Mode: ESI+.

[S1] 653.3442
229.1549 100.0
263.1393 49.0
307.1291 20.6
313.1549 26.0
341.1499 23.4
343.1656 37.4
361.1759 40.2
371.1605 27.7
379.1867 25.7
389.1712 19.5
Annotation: Ranked ion formulas (unconfirmed): C36H49N2O9+ 0.19. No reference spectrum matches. It comes off at 2.6 min.

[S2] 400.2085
129.1023 30.0
136.0758 58.6 = C8H10NO+
182.1177 33.0 = C10H16NO2+
207.1130 89.6 = C11H15N2O2+ (loss of C7H15NO5)
225.1236 61.1 = C11H17N2O3+ (loss of C7H13NO4)
229.1549 100.0 = C11H21N2O3+ (loss of C7H9NO4)
243.1342 56.1 = C11H19N2O4+ (loss of C7H11NO3)
312.2284 22.1 = C16H30N3O3+ (loss of C2O4)
338.2076 59.8 = C17H28N3O4+ (loss of CH2O3)
356.2183 74.0 = C17H30N3O5+ (loss of CO2)
Annotation: Likely formula C18H29N3O7 ([M+H]+, ion C18H30N3O7+). A better scan would help confirm this. It comes off at 2.6 min.

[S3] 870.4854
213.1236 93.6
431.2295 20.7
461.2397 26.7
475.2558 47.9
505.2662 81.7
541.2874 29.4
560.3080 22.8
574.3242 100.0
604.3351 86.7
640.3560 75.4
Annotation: No confident formula. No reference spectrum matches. It comes off at 2.6 min.

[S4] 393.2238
114.0914 59.1 = C6H12NO+
128.1070 6.1 = C7H14NO+
136.0758 49.7 = C8H10NO+
227.1756 9.6 = C12H23N2O2+ (loss of C5H10O6)
231.1705 25.8 = C11H23N2O3+ (loss of C6H10O5)
235.1443 100.0
263.1392 15.3 = C14H19N2O3+ (loss of C3H14O5)
273.1810 61.3 = C13H25N2O4+ (loss of C4H8O4)
274.1846 5.3
309.1810 17.0 = C16H25N2O4+ (loss of CH8O4)
Annotation: Ion formula probably C17H33N2O8+. A better scan would help confirm this. It comes off at 2.6 min.

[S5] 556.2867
129.1023 27.1
212.0919 21.6 = C10H14NO4+
245.1136 100.0 = C10H17N2O5+
246.1171 23.6
263.1392 22.9 = C14H19N2O3+
313.1549 39.7
341.1505 27.1
472.1895 54.3
472.2433 25.8 = C25H34N3O6+ (loss of CH8O4)
520.2114 37.2
Annotation: Ion formula probably C26H42N3O10+. This spectrum alone may not be enough to confirm it. It comes off at 2.7 min.

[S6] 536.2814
243.1342 14.3 = C11H19N2O4+
279.1341 12.8 = C14H19N2O4+
293.1497 36.1 = C15H21N2O4+
321.1448 49.5
333.1447 17.4
339.1554 21.4
452.2394 100.0 = C22H34N3O7+ (loss of CH8O4)
453.2428 16.6
464.2395 21.1 = C23H34N3O7+ (loss of H8O4)
482.2502 32.0 = C23H36N3O8+ (loss of 3 H2O)
Annotation: Ion formula probably C23H42N3O11+. A better scan would help confirm this. It comes off at 2.7 min.

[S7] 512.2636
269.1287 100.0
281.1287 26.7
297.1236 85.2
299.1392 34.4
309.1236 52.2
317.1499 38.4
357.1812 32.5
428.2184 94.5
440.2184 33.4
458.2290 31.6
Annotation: No confident formula. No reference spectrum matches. It comes off at 2.8 min.

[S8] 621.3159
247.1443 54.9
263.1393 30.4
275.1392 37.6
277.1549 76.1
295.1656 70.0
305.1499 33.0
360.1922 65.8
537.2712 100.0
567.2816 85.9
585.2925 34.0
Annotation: No confident formula. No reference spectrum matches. It comes off at 2.8 min.

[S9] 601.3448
230.1388 29.2 = C11H20NO4+
261.1598 41.7 = C15H21N2O2+
289.1548 30.6 = C16H21N2O3+
291.1704 60.9 = C16H23N2O3+
309.1809 60.4 = C16H25N2O4+
319.1654 28.0 = C17H23N2O4+
326.2076 72.9 = C16H28N3O4+
517.3021 100.0
547.3127 85.8 = C28H43N4O7+ (loss of 3 H2O)
565.3234 49.0 = C28H45N4O8+ (loss of 2 H2O)
Annotation: Likely formula C28H48N4O10 ([M+H]+, ion C28H49N4O10+). It comes off at 2.8 min.

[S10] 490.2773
112.0758 31.0 = C6H10NO+
120.0809 50.0
162.0915 100.0 = C10H12NO+
211.1443 36.6 = C11H19N2O2+
229.1550 27.4 = C11H21N2O3+
239.1393 26.5 = C12H19N2O3+
245.1286 57.2 = C14H17N2O2+
344.1820 28.3 = C15H26N3O6+ (loss of C7H14O3)
371.1606 55.6
454.2553 33.7 = C22H36N3O7+ (loss of 2 H2O)
Annotation: Ion formula probably C22H40N3O9+. It comes off at 2.8 min.

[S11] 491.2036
120.0809 20.0
136.0759 50.3 = C8H10NO+
162.0915 20.8 = C10H12NO+
178.0864 100.0 = C10H12NO2+
212.0920 13.9 = C10H14NO4+
229.1550 52.4 = C11H21N2O3+
329.1499 21.2 = C18H21N2O4+ (loss of C6H10O5)
344.1820 16.7
371.1606 49.0 = C20H23N2O5+ (loss of C4H8O4)
407.1606 21.8 = C23H23N2O5+ (loss of CH8O4)
Annotation: Likely formula C24H30N2O9 ([M+H]+, ion C24H31N2O9+). It comes off at 2.9 min.

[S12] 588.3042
120.0809 11.8
166.0865 52.2 = C9H12NO2+
169.1337 54.2 = C9H17N2O+
175.1192 12.3 = C6H15N4O2+
197.1286 71.7 = C10H17N2O2+
209.0922 18.7 = C10H13N2O3+
263.1393 100.0 = C14H19N2O3+
271.1767 8.6 = C12H23N4O3+
326.1714 68.2 = C15H24N3O5+
374.1714 10.4 = C19H24N3O5+
Annotation: Likely CC(C)C(NC(=O)C1CCCN1)C(=O)NC(CCC(=O)O)C(=O)N1CCCC1C(=O)NC(Cc1ccccc1)C(=O)O or a close isomer (C29H41N5O8, [M+H]+). It comes off at 2.9 min.
Possible structures for C29H41N5O8 [M+H]+ (probability): CC(C)C(NC(=O)C1CCCN1)C(=O)NC(CCC(=O)O)C(=O)N1CCCC1C(=O)NC(Cc1ccccc1)C(=O)O, p=79%; not listed, p=21%

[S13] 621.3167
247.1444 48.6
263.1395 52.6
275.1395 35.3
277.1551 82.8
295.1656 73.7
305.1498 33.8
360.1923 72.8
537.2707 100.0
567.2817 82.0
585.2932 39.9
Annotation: Ranked ion formulas (unconfirmed): C35H45N2O8+ 0.11. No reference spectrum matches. It comes off at 2.9 min.

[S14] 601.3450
230.1389 26.6 = C11H20NO4+
261.1599 41.5 = C15H21N2O2+
289.1549 30.9 = C16H21N2O3+
291.1705 60.4 = C16H23N2O3+
309.1810 59.4 = C16H25N2O4+
319.1655 26.5 = C17H23N2O4+
326.2076 71.5 = C16H28N3O4+
517.3023 100.0
547.3129 87.5 = C28H43N4O7+ (loss of 3 H2O)
565.3237 48.5 = C28H45N4O8+ (loss of 2 H2O)
Annotation: Likely formula C28H48N4O10 ([M+H]+, ion C28H49N4O10+). It comes off at 2.9 min.

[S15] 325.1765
120.0809 14.5
138.0915 20.2 = C8H12NO+ (loss of C8H13NO4)
144.0657 12.7 = C6H10NO3+ (loss of C10H15NO2)
166.0865 16.4 = C9H12NO2+ (loss of C7H13NO3)
184.0971 15.7 = C9H14NO3+ (loss of C7H11NO2)
195.0623 22.9
212.0920 27.0 = C10H14NO4+ (loss of C6H11NO)
229.1551 22.1 = C11H21N2O3+ (loss of C5H4O2)
297.1237 23.9
325.1761 100.0 = C16H25N2O5+ (precursor)
Annotation: Ion formula probably C16H25N2O5+. Another ion of the same compound would help confirm this. It comes off at 2.9 min.

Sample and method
Instrument: Q Exactive
Preparation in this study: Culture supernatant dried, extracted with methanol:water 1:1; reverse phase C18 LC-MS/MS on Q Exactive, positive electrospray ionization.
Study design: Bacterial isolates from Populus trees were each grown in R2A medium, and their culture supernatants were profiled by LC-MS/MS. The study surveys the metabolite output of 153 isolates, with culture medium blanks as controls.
Run type: medium control
Method: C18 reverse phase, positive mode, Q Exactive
Extract: methanol-water (1:1)
Title: Populus trees 153 microbial isolates
